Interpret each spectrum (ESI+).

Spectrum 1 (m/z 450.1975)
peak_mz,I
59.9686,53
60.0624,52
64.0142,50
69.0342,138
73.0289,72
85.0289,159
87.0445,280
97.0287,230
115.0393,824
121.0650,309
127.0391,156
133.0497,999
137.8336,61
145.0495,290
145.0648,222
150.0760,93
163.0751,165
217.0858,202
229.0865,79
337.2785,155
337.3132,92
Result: Likely osmanthuside H, OCC1(O)COC(OCC2OC(OCCc3ccc(O)cc3)C(O)C(O)C2O)C1O or a close isomer (C19H28O11, [M+NH4]+). Class: Phenols. Retention time: 2.0 min.
Assigned peaks: 69.0342 = C4H5O+ | 73.0289 = C3H5O2+ | 85.0289 = C4H5O2+ | 87.0445 = C4H7O2+ | 97.0287 = C5H5O2+ | 115.0393 = C5H7O3+ | 121.0650 = C8H9O+ | 127.0391 = C6H7O3+ | 133.0497 = C5H9O4+ | 145.0495 = C6H9O4+ | 145.0648 = C10H9O+ | 150.0760 = C5H12NO4+ | 163.0751 = C10H11O2+ | 217.0858 = C13H13O3+ | 229.0865 = C14H13O3+

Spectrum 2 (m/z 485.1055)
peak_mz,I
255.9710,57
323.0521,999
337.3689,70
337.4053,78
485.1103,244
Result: C22H22NaO11+; most likely C22H22O11 as [M+Na]+. No structure assigned. Retention time: 3.1 min.
Candidates for C22H22O11 [M+Na]+, with the chance of each: 0.30 Tectoridin, COc1c(OC2OC(CO)C(O)C(O)C2O)cc2occ(-c3ccc(O)cc3)c(=O)c2c1O | 0.70 none of these
Assigned peaks: 323.0521 = C16H12NaO6+ (loss of C6H10O5) | 485.1103 = C22H22NaO11+ precursor

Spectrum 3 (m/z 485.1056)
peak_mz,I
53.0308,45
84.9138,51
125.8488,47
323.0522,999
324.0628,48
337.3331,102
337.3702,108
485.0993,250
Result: C22H22NaO11+; most likely C22H22O11 as [M+Na]+. No structure assigned. A better scan would help confirm this. Retention time: 3.2 min.
Candidates for C22H22O11 [M+Na]+, with the chance of each: 0.30 Tectoridin, COc1c(OC2OC(CO)C(O)C(O)C2O)cc2occ(-c3ccc(O)cc3)c(=O)c2c1O | 0.05 COc1cc(O)c2c(=O)c(-c3ccc(O)cc3OC3OC(CO)C(O)C(O)C3O)coc2c1 | 0.65 none of these
Assigned peaks: 323.0522 = C16H12NaO6+ (loss of C6H10O5)

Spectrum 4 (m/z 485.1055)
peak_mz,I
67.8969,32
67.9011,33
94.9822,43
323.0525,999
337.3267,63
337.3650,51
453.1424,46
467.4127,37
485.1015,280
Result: C22H22NaO11+; most likely C22H22O11 as [M+Na]+. No structure assigned. A better scan would help confirm this. Retention time: 3.2 min.
Candidates for C22H22O11 [M+Na]+, with the chance of each: 0.30 Tectoridin, COc1c(OC2OC(CO)C(O)C(O)C2O)cc2occ(-c3ccc(O)cc3)c(=O)c2c1O | 0.05 COc1cc(O)c2c(=O)c(-c3ccc(O)cc3OC3OC(CO)C(O)C(O)C3O)coc2c1 | 0.65 none of these
Assigned peaks: 323.0525 = C16H12NaO6+ (loss of C6H10O5) | 485.1015 = C22H22NaO11+ precursor

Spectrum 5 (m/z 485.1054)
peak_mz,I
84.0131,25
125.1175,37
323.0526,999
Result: C22H22NaO11+; most likely C22H22O11 as [M+Na]+. No structure assigned. Retention time: 3.3 min.
Candidates for C22H22O11 [M+Na]+, with the chance of each: 0.30 Tectoridin, COc1c(OC2OC(CO)C(O)C(O)C2O)cc2occ(-c3ccc(O)cc3)c(=O)c2c1O | 0.03 COc1cc(O)c2c(=O)c(-c3ccc(O)cc3OC3OC(CO)C(O)C(O)C3O)coc2c1 | 0.67 none of these
Assigned peaks: 323.0526 = C16H12NaO6+ (loss of C6H10O5)

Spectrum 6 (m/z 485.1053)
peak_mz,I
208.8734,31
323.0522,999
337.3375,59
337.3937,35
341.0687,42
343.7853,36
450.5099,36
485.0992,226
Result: C22H22NaO11+; most likely C22H22O11 as [M+Na]+. No structure assigned. Retention time: 3.3 min.
Candidates for C22H22O11 [M+Na]+, with the chance of each: 0.30 Tectoridin, COc1c(OC2OC(CO)C(O)C(O)C2O)cc2occ(-c3ccc(O)cc3)c(=O)c2c1O | 0.70 none of these
Assigned peaks: 323.0522 = C16H12NaO6+ (loss of C6H10O5)

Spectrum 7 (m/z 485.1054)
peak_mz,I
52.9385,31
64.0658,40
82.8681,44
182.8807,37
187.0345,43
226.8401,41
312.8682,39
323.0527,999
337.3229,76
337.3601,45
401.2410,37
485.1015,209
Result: C22H22NaO11+; most likely C22H22O11 as [M+Na]+. No structure assigned. Retention time: 3.4 min.
Candidates for C22H22O11 [M+Na]+, with the chance of each: 0.35 Tectoridin, COc1c(OC2OC(CO)C(O)C(O)C2O)cc2occ(-c3ccc(O)cc3)c(=O)c2c1O | 0.04 COc1cc(O)c2c(=O)c(-c3ccc(O)cc3OC3OC(CO)C(O)C(O)C3O)coc2c1 | 0.61 none of these
Assigned peaks: 323.0527 = C16H12NaO6+ (loss of C6H10O5) | 485.1015 = C22H22NaO11+ precursor

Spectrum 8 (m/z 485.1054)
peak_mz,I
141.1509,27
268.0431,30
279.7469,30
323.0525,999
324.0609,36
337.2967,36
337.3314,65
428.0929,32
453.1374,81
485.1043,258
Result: Ion formula C22H22NaO11+; adduct and structure open. A better scan would help confirm this. Retention time: 3.4 min.
Candidates for C22H22O11 [M+Na]+, with the chance of each: 0.14 Tectoridin, COc1c(OC2OC(CO)C(O)C(O)C2O)cc2occ(-c3ccc(O)cc3)c(=O)c2c1O | 0.04 COc1cc(O)c2c(=O)c(-c3ccc(O)cc3OC3OC(CO)C(O)C(O)C3O)coc2c1 | 0.04 Leptosin, COc1c(OC2OC(CO)C(O)C(O)C2O)ccc2c1OC(=Cc1ccc(O)c(O)c1)C2=O | 0.78 none of these
Assigned peaks: 323.0525 = C16H12NaO6+ (loss of C6H10O5) | 485.1043 = C22H22NaO11+ precursor

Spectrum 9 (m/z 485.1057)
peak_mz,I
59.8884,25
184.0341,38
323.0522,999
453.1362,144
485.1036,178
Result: Ion formula C24H21O11+; adduct and structure open. May be an in-source fragment. Retention time: 3.5 min.

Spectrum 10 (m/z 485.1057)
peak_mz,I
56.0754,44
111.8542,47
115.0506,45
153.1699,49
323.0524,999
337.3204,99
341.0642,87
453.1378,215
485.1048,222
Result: C22H22NaO11+; most likely C22H22O11 as [M+Na]+. No structure assigned. A better scan would help confirm this. Retention time: 3.6 min.
Candidates for C22H22O11 [M+Na]+, with the chance of each: 0.31 Tectoridin, COc1c(OC2OC(CO)C(O)C(O)C2O)cc2occ(-c3ccc(O)cc3)c(=O)c2c1O | 0.03 COc1cc(O)c2c(=O)c(-c3ccc(O)cc3OC3OC(CO)C(O)C(O)C3O)coc2c1 | 0.66 none of these
Assigned peaks: 323.0524 = C16H12NaO6+ (loss of C6H10O5) | 485.1048 = C22H22NaO11+ precursor

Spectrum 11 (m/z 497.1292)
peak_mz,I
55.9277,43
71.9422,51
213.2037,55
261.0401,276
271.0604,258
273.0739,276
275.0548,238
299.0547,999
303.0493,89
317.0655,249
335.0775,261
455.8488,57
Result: Tentative composition C22H25O13+. Retention time: 3.6 min.
Assigned peaks: 261.0401 = C13H9O6+ | 271.0604 = C15H11O5+ | 275.0548 = C14H11O6+ | 299.0547 = C16H11O6+ (loss of C6H14O7) | 303.0493 = C15H11O7+ (loss of C7H14O6) | 317.0655 = C16H13O7+ (loss of C6H12O6) | 335.0775 = C16H15O8+ (loss of C6H10O5)

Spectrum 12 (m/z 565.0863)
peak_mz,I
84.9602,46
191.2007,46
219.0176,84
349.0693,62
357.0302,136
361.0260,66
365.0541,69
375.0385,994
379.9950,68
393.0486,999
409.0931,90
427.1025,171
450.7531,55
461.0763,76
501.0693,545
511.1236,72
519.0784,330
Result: Ranked ion formulas (unconfirmed): C24H22ClN2O12+ (87% of fragment height). Losses from the precursor: CH2O2 + H2O to 501.0693. Retention time: 3.7 min.

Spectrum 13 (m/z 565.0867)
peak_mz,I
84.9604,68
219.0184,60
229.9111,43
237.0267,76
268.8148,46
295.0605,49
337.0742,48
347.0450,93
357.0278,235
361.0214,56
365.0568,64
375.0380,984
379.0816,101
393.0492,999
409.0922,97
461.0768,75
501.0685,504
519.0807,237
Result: Ranked ion formulas (unconfirmed): C30H17N2O10+ (86% of fragment height). Losses from the precursor: CH2O2 to 519.0807. Retention time: 3.7 min.

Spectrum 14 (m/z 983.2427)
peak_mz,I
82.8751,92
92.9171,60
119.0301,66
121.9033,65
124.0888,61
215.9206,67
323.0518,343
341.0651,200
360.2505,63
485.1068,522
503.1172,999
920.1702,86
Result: Tentative composition C44H48NaO24+. Retention time: 3.7 min.
Assigned peaks: 323.0518 = C16H12NaO6+

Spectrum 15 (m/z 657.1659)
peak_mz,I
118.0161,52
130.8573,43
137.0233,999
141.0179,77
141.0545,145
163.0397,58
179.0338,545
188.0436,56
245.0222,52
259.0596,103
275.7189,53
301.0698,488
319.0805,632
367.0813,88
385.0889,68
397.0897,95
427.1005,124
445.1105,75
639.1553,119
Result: C28H33O18+; most likely C28H32O18 as [M+H]+. No structure assigned. Retention time: 3.8 min.
Assigned peaks: 137.0233 = C7H5O3+ | 141.0179 = C6H5O4+ | 141.0545 = C7H9O3+ | 163.0397 = C9H7O3+ | 179.0338 = C9H7O4+ | 259.0596 = C14H11O5+ | 301.0698 = C16H13O6+ | 319.0805 = C16H15O7+ | 367.0813 = C20H15O7+ | 639.1553 = C28H31O17+ (loss of H2O)

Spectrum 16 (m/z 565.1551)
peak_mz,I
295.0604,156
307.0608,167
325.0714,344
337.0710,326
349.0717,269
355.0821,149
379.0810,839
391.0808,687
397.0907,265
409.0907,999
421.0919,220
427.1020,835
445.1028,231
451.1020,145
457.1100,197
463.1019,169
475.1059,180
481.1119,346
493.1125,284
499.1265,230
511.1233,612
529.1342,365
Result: Ion formula C26H29O14+; adduct and structure open. Class: Flavonoids. Retention time: 3.8 min.
Assigned peaks: 295.0604 = C17H11O5+ | 307.0608 = C18H11O5+ | 325.0714 = C18H13O6+ | 337.0710 = C19H13O6+ | 355.0821 = C19H15O7+ | 397.0907 = C21H17O8+ (loss of C5H12O6) | 421.0919 = C23H17O8+ (loss of C3H12O6) | 427.1020 = C22H19O9+ (loss of C4H10O5) | 451.1020 = C24H19O9+ (loss of C2H10O5) | 463.1019 = C25H19O9+ (loss of CH10O5) | 481.1119 = C25H21O10+ (loss of CH8O4) | 493.1125 = C26H21O10+ (loss of H8O4) | 499.1265 = C25H23O11+ (loss of CH6O3) | 511.1233 = C26H23O11+ (loss of 3 H2O) | 529.1342 = C26H25O12+ (loss of 2 H2O)

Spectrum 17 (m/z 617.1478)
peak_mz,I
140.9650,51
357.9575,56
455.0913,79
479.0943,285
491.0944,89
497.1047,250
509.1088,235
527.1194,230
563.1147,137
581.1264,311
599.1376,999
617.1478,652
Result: [M+Na]+ of C27H30O15, probably Vicenin 2, O=c1cc(-c2ccc(O)cc2)oc2c(C3OC(CO)C(O)C(O)C3O)c(O)c(C3OC(CO)C(O)C(O)C3O)c(O)c12. Class: Flavonoids. Retention time: 3.8 min.
Candidates for C27H30O15 [M+Na]+, with the chance of each: 0.82 Vicenin 2, O=c1cc(-c2ccc(O)cc2)oc2c(C3OC(CO)C(O)C(O)C3O)c(O)c(C3OC(CO)C(O)C(O)C3O)c(O)c12 | 0.04 O=c1c(-c2ccc(O)cc2)coc2c(C3OC(CO)C(O)C(O)C3O)c(O)c(C3OC(CO)C(O)C(O)C3O)c(O)c12 | 0.14 none of these
Assigned peaks: 479.0943 = C23H20NaO10+ (loss of C4H10O5) | 497.1047 = C23H22NaO11+ (loss of C4H8O4) | 509.1088 = C26H21O11+ (loss of CH9NaO4) | 527.1194 = C26H23O12+ (loss of CH7NaO3) | 599.1376 = C27H28NaO14+ (loss of H2O) | 617.1478 = C27H30NaO15+ precursor

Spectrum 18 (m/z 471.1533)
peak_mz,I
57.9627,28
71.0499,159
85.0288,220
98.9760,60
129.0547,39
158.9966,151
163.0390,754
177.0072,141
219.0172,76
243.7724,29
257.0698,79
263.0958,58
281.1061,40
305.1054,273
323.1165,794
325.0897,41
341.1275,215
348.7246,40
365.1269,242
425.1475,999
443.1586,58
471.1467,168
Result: Ranked ion formulas (unconfirmed): C18H31O12S+ (85% of fragment height). Assuming C18H31O12S+: fragments: 443.1586 C17H31O11S+, 425.1475 C17H29O10S+, 365.1269 C15H25O8S+, 341.1275 C13H25O8S+, 323.1165 C13H23O7S+, 305.1054 C13H21O6S+, 263.0958 C11H19O5S+, 257.0698 C8H17O7S+, 219.0172 C4H11O8S+, 163.0390 C9H7O3+, 158.9966 C2H7O6S+, 85.0288 C4H5O2+, 71.0499 C4H7O+. Losses from the precursor: CH2O2 to 425.1475. Retention time: 3.9 min.

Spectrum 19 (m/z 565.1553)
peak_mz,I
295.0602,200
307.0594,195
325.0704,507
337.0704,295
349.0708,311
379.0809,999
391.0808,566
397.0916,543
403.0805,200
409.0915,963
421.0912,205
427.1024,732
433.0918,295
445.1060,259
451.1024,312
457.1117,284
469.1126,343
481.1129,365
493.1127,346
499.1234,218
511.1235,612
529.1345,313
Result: Ion formula C26H29O14+; adduct and structure open. Class: Flavonoids. Retention time: 4.0 min.
Assigned peaks: 295.0602 = C17H11O5+ | 307.0594 = C18H11O5+ | 325.0704 = C18H13O6+ | 337.0704 = C19H13O6+ | 397.0916 = C21H17O8+ (loss of C5H12O6) | 403.0805 = C23H15O7+ (loss of C3H14O7) | 421.0912 = C23H17O8+ (loss of C3H12O6) | 427.1024 = C22H19O9+ (loss of C4H10O5) | 433.0918 = C24H17O8+ (loss of C2H12O6) | 451.1024 = C24H19O9+ (loss of C2H10O5) | 457.1117 = C23H21O10+ (loss of C3H8O4) | 469.1126 = C24H21O10+ (loss of C2H8O4) | 481.1129 = C25H21O10+ (loss of CH8O4) | 493.1127 = C26H21O10+ (loss of H8O4) | 499.1234 = C25H23O11+ (loss of CH6O3) | 511.1235 = C26H23O11+ (loss of 3 H2O) | 529.1345 = C26H25O12+ (loss of 2 H2O)

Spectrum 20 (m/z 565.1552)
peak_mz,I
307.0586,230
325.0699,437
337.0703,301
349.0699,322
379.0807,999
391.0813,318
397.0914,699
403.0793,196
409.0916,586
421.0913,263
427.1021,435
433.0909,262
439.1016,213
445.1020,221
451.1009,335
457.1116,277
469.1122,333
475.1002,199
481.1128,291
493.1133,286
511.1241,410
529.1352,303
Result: Ion formula C26H29O14+; adduct and structure open. Class: Flavonoids. Retention time: 4.1 min.
Assigned peaks: 325.0699 = C18H13O6+ | 337.0703 = C19H13O6+ | 397.0914 = C21H17O8+ (loss of C5H12O6) | 421.0913 = C23H17O8+ (loss of C3H12O6) | 427.1021 = C22H19O9+ (loss of C4H10O5) | 433.0909 = C24H17O8+ (loss of C2H12O6) | 439.1016 = C23H19O9+ (loss of C3H10O5) | 451.1009 = C24H19O9+ (loss of C2H10O5) | 457.1116 = C23H21O10+ (loss of C3H8O4) | 469.1122 = C24H21O10+ (loss of C2H8O4) | 481.1128 = C25H21O10+ (loss of CH8O4) | 493.1133 = C26H21O10+ (loss of H8O4) | 511.1241 = C26H23O11+ (loss of 3 H2O) | 529.1352 = C26H25O12+ (loss of 2 H2O)

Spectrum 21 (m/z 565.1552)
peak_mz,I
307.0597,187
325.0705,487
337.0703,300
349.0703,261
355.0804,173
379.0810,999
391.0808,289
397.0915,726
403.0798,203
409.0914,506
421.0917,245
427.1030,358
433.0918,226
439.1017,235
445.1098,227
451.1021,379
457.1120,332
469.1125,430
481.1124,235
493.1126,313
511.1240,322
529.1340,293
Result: Ion formula C26H29O14+; adduct and structure open. Class: Flavonoids. Retention time: 4.1 min.
Assigned peaks: 307.0597 = C18H11O5+ | 325.0705 = C18H13O6+ | 337.0703 = C19H13O6+ | 355.0804 = C19H15O7+ | 397.0915 = C21H17O8+ (loss of C5H12O6) | 403.0798 = C23H15O7+ (loss of C3H14O7) | 421.0917 = C23H17O8+ (loss of C3H12O6) | 427.1030 = C22H19O9+ (loss of C4H10O5) | 433.0918 = C24H17O8+ (loss of C2H12O6) | 439.1017 = C23H19O9+ (loss of C3H10O5) | 451.1021 = C24H19O9+ (loss of C2H10O5) | 457.1120 = C23H21O10+ (loss of C3H8O4) | 469.1125 = C24H21O10+ (loss of C2H8O4) | 481.1124 = C25H21O10+ (loss of CH8O4) | 493.1126 = C26H21O10+ (loss of H8O4) | 511.1240 = C26H23O11+ (loss of 3 H2O) | 529.1340 = C26H25O12+ (loss of 2 H2O)

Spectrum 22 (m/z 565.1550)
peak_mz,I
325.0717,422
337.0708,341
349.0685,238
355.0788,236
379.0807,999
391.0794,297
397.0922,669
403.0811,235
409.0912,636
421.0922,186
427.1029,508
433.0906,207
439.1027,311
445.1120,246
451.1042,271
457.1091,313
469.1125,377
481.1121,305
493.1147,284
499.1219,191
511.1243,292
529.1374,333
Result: Ion formula C26H29O14+; adduct and structure open. Class: Flavonoids. Retention time: 4.1 min.
Assigned peaks: 325.0717 = C18H13O6+ | 337.0708 = C19H13O6+ | 397.0922 = C21H17O8+ (loss of C5H12O6) | 403.0811 = C23H15O7+ (loss of C3H14O7) | 421.0922 = C23H17O8+ (loss of C3H12O6) | 427.1029 = C22H19O9+ (loss of C4H10O5) | 433.0906 = C24H17O8+ (loss of C2H12O6) | 439.1027 = C23H19O9+ (loss of C3H10O5) | 445.1120 = C22H21O10+ (loss of C4H8O4) | 451.1042 = C24H19O9+ (loss of C2H10O5) | 469.1125 = C24H21O10+ (loss of C2H8O4) | 481.1121 = C25H21O10+ (loss of CH8O4) | 493.1147 = C26H21O10+ (loss of H8O4) | 499.1219 = C25H23O11+ (loss of CH6O3) | 511.1243 = C26H23O11+ (loss of 3 H2O) | 529.1374 = C26H25O12+ (loss of 2 H2O)

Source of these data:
Species: Hemigraphis
Acquired on: Orbitrap Fusion
Material: leaf
Setting: botanical garden, adult live plants
Project: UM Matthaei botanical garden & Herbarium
